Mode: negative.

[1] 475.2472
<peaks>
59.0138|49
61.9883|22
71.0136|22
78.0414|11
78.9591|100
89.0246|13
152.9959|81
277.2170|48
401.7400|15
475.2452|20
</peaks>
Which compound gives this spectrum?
Tentative formulas, best first: C23H40O8P-, score 0.62. Under C23H40O8P-: assigned ions: 277.2170 C18H29O2-, 152.9959 C3H6O5P-, 89.0246 C3H5O3-, 78.9591 O3P-, 71.0136 C3H3O2-, 59.0138 C2H3O2-. Energy setting: 27.5.

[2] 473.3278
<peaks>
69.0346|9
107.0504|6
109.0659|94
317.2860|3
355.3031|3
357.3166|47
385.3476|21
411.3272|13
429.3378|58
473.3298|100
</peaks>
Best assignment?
Tentative formulas, best first: C29H45O5-, score 0.73. The first would be C29H46O5 as [M-H]-. Under C29H45O5-: peaks explained: 429.3378 C28H45O3-, 411.3272 C28H43O2-, 385.3476 C27H45O-, 357.3166 C25H41O-, 109.0659 C7H9O-, 107.0504 C7H7O-, 69.0346 C4H5O-. Mass differences fit CO2 to 429.3378. Energy setting: 27.5.

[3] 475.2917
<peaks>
59.0139|44 <C2H3O2->
71.0138|40 <C3H3O2->
78.9590|12
89.0244|42 <C3H5O3->
101.0242|10 <C4H5O3->
152.9961|9
179.0556|12 <C6H11O6->
195.1392|16 <C12H19O2->
277.2180|19
295.2281|100 <C18H31O3- loss of C6H12O6>
</peaks>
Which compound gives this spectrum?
Tentative composition C24H43O9-. Energy setting: 27.5.

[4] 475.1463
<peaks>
71.0138|6 <C3H3O2->
96.9600|3
108.0217|33 <C6H4O2-•>
115.0036|20 <C4H3O4->
123.0451|15 <C7H7O2->
132.0303|2
133.0142|32 <C4H5O5->
152.0115|77 <C7H4O4-•>
167.0349|100 <C8H7O4->
475.1439|4 <C20H27O13- precursor>
</peaks>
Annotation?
Tentatively COc1cc(C(=O)O)ccc1OC1OC(CO)C(O)C(O)C1OC1OC(C)C(O)C(O)C1O or a related isomer (C20H28O13, [M-H]-). Likely class: Tannins. Energy setting: 27.5.

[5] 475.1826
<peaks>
59.0139|82 <C2H3O2->
71.0138|54 <C3H3O2->
73.0295|24 <C3H5O2->
83.0138|16 <C4H3O2->
85.0295|33 <C4H5O2->
101.0243|56 <C4H5O3->
113.0244|25 <C5H5O3->
161.0455|24 <C6H9O5->
269.1031|50 <C13H17O6->
415.1612|100 <C19H27O10- loss of C2H4O2>
</peaks>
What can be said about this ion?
Tentatively CC1OC(OCc2ccccc2)C(O)C(OC2OC(CO)C(O)C(O)C2O)C1O or a related isomer (C19H28O10, [M+CH3COO]-). Energy setting: 27.5.

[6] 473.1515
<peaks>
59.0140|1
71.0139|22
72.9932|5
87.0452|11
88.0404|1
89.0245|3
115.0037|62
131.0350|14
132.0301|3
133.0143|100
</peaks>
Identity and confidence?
Tentative formulas, best first: C18H25N4O11-, score 0.16. Low-mass fragments fit 131.0350 C5H7O4-, 115.0037 C4H3O4-, 87.0452 C4H7O2-, 72.9932 C2HO3-, 71.0139 C3H3O2-. Energy setting: 27.5.

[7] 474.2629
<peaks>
59.0139|14 <C2H3O2->
60.0172|1
78.9590|100 <O3P->
87.0085|1
96.9696|10 <H2O4P->
152.9960|14 <C3H6O5P->
171.0065|17 <C3H8O6P->
400.2268|1
474.2630|43 <C23H41NO7P- precursor>
</peaks>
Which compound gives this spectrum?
Tentatively GP-NAE 18:3, CCC=CCC=CCC=CCCCCCCCC(=O)NCCOP(=O)(O)OCC(O)CO or a related isomer (C23H42NO7P, [M-H]-). Likely class: Glycerophospholipids. Energy setting: 27.5.
Structure candidates for C23H42NO7P [M-H]-, most likely first: GP-NAE 18:3, CCC=CCC=CCC=CCCCCCCCC(=O)NCCOP(=O)(O)OCC(O)CO: 57%; CCC=CCC=CCC=CCCCCCCCC(=O)C(CN)OP(=O)(O)OCC(O)CO: 6%; not listed: 37%

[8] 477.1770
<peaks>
59.0139|31 <C2H3O2->
61.9883|10
71.0137|12 <C3H3O2->
89.0244|10 <C3H5O3->
269.0822|31 <C16H13O4->
282.0902|11 <C17H14O4-•>
284.1053|24 <C17H16O4-•>
297.1135|11 <C18H17O4- loss of C6H12O6>
462.1539|19 <C23H26O10-•>
477.1770|100 <C24H29O10- precursor>
</peaks>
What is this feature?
Tentative composition C24H29O10-. Energy setting: 27.5.

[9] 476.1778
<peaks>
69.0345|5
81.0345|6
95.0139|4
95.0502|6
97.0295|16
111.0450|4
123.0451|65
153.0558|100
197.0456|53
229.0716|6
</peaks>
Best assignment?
Tentative formulas, best first: C20H30NO12-, score 0.86. Under C20H30NO12-: main product ions: 229.0716 C10H13O6-, 197.0456 C9H9O5-, 153.0558 C8H9O3-, 123.0451 C7H7O2-, 111.0450 C6H7O2-, 97.0295 C5H5O2-, 95.0502 C6H7O-, 81.0345 C5H5O-, 69.0345 C4H5O-. Energy setting: 27.5.

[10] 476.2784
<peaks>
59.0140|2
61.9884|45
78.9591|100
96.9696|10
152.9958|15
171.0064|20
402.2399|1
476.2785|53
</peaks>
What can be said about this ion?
Tentative formulas, best first: C23H43NO7P-, score 0.83. Under C23H43NO7P-: assigned ions: 171.0064 C3H8O6P-, 152.9958 C3H6O5P-, 96.9696 H2O4P-, 78.9591 O3P-. Energy setting: 27.5.

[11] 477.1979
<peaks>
59.0139|38 <C2H3O2->
71.0138|14 <C3H3O2->
78.9590|8
89.0244|13 <C3H5O3->
96.9600|100
96.9691|13
153.0192|10 <C7H5O4->
166.0634|29 <C9H10O3-•>
168.0428|7
181.0870|22 <C10H13O3->
</peaks>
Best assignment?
Tentative composition C21H33O12-. This spectrum alone may not be enough to confirm it. Energy setting: 27.5.
Structure candidates for C19H30O10 [M+CH3COO]-, most likely first: COc1cc(CCCO)ccc1OC(CO)COC1OC(CO)C(O)C(O)C1O: 28%; not listed: 72%

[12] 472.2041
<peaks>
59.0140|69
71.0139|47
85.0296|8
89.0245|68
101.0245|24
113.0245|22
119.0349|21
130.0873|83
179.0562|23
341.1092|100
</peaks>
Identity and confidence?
Low-mass fragments fit 130.0873 C6H12NO2-, 119.0349 C4H7O4-, 113.0245 C5H5O3-, 101.0245 C4H5O3-, 89.0245 C3H5O3-, 85.0296 C4H5O2-, 71.0139 C3H3O2-, 59.0140 C2H3O2-. Often a marker: 113.0245 (hexuronic acid or hexose fragment), 89.0245 (lactate); isomers are possible. Energy setting: 27.5.

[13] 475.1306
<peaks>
71.0139|20 <C3H3O2->
72.9931|4 <C2HO3->
89.0245|3
115.0037|59 <C4H3O4->
132.0303|1
133.0142|100 <C4H5O5->
</peaks>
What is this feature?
Tentative composition C16H27O16-. Energy setting: 27.5.

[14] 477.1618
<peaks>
59.0139|54 <C2H3O2->
71.0138|21 <C3H3O2->
89.0244|20 <C3H5O3->
96.9601|100
125.0243|9 <C6H5O3->
153.0194|12 <C7H5O4->
166.0636|33 <C9H10O3-•>
168.0428|9
181.0872|30 <C10H13O3->
233.0667|7 <C9H13O7->
</peaks>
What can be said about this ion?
The ion is C20H29O13-. Likely class: Organooxygen compounds. Energy setting: 27.5.

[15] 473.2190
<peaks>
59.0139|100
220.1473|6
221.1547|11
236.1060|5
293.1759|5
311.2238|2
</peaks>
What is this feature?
Tentative formulas, best first: C27H29N4O4-, score 0.29. Low-mass fragments fit 59.0139 C2H3O2-. Energy setting: 27.5.

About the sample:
Species named by the depositors: Manihot esculenta
Instrument: Q Exactive
Project: Reference metabolome of Manihot esculenta, several tissues, redundant spectra removed
